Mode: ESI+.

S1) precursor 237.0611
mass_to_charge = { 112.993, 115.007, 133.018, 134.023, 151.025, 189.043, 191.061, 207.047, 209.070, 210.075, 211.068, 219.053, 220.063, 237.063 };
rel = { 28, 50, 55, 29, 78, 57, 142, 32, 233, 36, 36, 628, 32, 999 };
Likely metal adduct ion. tR 47 s.

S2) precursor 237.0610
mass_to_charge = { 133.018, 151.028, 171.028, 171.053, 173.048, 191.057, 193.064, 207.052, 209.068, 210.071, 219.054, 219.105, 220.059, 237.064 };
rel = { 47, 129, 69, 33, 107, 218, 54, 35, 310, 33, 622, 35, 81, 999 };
Likely metal adduct ion. This scan alone may not settle the call. tR 48 s.

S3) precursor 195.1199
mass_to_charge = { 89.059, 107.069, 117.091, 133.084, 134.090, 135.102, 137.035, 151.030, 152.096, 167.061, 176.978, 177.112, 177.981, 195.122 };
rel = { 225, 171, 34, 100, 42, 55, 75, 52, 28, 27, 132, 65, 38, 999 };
By mass alone: 107.069 C4H11O3+, 89.059 C4H9O2+. Possible markers: 89.059 (polyethylene glycol unit). tR 51 s.

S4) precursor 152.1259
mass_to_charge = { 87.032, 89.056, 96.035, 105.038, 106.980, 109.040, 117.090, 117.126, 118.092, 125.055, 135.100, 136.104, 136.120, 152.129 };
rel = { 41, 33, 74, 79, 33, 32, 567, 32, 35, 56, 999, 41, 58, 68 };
Likely formula C6H14O3 ([M+NH4]+, ion C6H18NO3+). Class: Organooxygen compounds. tR 52 s.
Peaks: 117.090 C6H13O2+; 135.100 C6H15O3+; 152.129 C6H18NO3+ (precursor)
Ranked candidates for C6H14O3 [M+NH4]+: 0.17 1,1'-oxydi-2-propanol, CC(O)COCC(C)O; 0.12 poly(propylene glycol) macromolecule, CC(O)COC(C)CO; 0.07 3-(3-hydroxypropoxy)propan-1-ol, OCCCOCCCO; 0.64 something else

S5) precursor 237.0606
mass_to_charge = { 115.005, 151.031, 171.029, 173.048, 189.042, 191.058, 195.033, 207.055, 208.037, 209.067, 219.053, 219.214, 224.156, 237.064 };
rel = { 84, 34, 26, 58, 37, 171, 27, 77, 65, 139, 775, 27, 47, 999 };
Ranked ion formulas (unconfirmed): C9H9N4O4+, score 0.27; C9H17O3S2+, score 0.15. Losses from the precursor: CO to 209.067. tR 52 s.

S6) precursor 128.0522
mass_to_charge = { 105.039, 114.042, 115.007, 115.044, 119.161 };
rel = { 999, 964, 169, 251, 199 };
Best ion formula, uncertain: C6H10NS+. This scan alone may not settle the call. Some main peaks are unassigned, so the spectrum may be mixed. tR 52 s.

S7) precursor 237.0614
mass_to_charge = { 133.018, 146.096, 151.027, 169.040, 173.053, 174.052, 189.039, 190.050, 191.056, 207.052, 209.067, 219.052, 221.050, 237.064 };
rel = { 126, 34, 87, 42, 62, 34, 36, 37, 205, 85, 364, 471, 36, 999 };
Likely metal adduct ion. tR 54 s.

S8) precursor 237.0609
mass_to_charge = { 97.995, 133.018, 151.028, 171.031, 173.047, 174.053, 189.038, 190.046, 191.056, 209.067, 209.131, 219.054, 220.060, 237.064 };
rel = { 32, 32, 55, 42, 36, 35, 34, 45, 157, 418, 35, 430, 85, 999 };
Ranked ion formulas (unconfirmed): C9H9N4O4+, score 0.25. Losses from the precursor: CO to 209.067, CH2O2 to 191.056. tR 55 s.

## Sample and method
Organism or sample type: Homo sapiens
Acquired on: maXis
Preparation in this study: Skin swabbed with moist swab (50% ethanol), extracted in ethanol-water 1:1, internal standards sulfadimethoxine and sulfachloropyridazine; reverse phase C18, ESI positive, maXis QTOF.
Extract: ethanol-water 1:1
Method: C18 reverse phase, ESI positive, maXis
Clinical group: healthy
Material: facial skin swab
Project: Shiseido skin samples
Tags: skin, beauty products
Accession: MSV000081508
